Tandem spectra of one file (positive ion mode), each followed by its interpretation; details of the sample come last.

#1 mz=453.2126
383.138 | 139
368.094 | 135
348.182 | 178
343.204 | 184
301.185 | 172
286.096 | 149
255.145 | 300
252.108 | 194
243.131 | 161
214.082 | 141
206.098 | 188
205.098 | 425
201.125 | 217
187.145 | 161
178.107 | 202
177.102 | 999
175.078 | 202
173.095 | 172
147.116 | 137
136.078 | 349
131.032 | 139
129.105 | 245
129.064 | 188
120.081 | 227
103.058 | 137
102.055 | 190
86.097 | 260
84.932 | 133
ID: Likely formula C24H28N4O5 ([M+H]+, ion C24H29N4O5+). It comes off at 3.0 min.
Assigned peaks: 348.182 = C19H26NO5+; 343.204 = C23H25N3+•; 286.096 = C15H14N2O4+•; 255.145 = C11H19N4O3+; 214.082 = C8H12N3O4+; 205.098 = C11H13N2O2+; 187.145 = C9H19N2O2+; 177.102 = C10H13N2O+; 173.095 = C10H11N3+•; 147.116 = C11H15+; 120.081 = C8H10N+; 102.055 = C4H8NO2+; 86.097 = C5H12N+

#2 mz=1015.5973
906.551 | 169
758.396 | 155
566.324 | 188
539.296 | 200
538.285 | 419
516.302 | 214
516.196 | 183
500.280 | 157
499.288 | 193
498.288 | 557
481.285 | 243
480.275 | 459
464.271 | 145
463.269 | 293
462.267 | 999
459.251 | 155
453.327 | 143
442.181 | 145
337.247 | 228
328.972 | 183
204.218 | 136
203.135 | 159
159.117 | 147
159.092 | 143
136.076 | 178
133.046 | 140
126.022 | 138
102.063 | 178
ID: By mass alone: 159.117 C12H15+, 159.092 C10H11N2+, 136.076 C8H10NO+. No formula scored well. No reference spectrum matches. It comes off at 4.8 min.

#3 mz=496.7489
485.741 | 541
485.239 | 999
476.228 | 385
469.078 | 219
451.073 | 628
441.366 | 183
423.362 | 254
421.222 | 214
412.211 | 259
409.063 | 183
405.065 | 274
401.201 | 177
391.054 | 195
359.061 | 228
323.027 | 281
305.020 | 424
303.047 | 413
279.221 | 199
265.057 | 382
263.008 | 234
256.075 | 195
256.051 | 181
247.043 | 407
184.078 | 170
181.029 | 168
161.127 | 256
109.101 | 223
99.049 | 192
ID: By mass alone: 109.101 C8H13+. No formula scored well. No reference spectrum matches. It comes off at 5.7 min.

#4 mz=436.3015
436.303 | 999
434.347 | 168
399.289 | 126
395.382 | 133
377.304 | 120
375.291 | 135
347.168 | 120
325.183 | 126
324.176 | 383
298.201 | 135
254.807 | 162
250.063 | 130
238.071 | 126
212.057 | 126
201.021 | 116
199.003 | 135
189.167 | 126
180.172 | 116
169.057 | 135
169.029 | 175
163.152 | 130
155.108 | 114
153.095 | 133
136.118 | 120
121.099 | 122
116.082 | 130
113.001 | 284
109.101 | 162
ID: By mass alone: 109.101 C8H13+. No formula scored well. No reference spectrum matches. It comes off at 8.7 min.

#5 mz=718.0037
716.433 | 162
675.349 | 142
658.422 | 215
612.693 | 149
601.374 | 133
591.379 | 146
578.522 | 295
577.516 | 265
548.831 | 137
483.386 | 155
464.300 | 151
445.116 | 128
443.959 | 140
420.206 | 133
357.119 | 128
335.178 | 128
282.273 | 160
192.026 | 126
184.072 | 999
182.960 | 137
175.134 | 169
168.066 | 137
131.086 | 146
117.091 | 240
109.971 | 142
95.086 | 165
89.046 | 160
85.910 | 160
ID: By mass alone: 168.066 C8H10NO3+, 131.086 C10H11+, 95.086 C7H11+. No formula scored well. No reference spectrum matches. It comes off at 9.5 min.

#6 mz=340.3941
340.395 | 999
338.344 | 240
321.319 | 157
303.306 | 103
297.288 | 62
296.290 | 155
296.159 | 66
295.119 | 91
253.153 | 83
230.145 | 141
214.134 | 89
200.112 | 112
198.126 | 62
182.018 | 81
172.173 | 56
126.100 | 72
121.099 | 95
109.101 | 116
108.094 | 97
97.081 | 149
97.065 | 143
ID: By mass alone: 109.101 C8H13+, 97.065 C6H9O+. No formula scored well. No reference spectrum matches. It comes off at 10.4 min.

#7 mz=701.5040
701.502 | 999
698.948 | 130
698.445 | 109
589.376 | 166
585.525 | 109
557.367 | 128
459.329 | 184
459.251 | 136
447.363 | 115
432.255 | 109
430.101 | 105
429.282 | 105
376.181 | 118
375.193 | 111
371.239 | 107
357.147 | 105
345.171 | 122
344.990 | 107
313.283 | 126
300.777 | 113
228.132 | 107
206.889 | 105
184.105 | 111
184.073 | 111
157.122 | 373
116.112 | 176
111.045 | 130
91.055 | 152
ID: By mass alone: 111.045 C6H7O2+, 91.055 C7H7+. No formula scored well. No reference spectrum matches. It comes off at 10.7 min.

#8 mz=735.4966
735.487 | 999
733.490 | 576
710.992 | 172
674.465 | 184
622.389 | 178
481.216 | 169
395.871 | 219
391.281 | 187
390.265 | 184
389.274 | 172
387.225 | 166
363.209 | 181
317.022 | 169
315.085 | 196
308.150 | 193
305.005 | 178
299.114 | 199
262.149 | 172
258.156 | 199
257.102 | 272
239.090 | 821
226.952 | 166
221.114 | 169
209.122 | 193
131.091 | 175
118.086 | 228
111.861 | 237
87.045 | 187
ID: By mass alone: 118.086 C5H12NO2+, 87.045 C4H7O2+. No formula scored well. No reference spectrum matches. It comes off at 11.3 min.

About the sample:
Species: Mus musculus
Acquired on: maXis
Method: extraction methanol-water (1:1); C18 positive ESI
Genotype: germ free
Extract: methanol-water (1:1)
Health: healthy
Sex: female
Project: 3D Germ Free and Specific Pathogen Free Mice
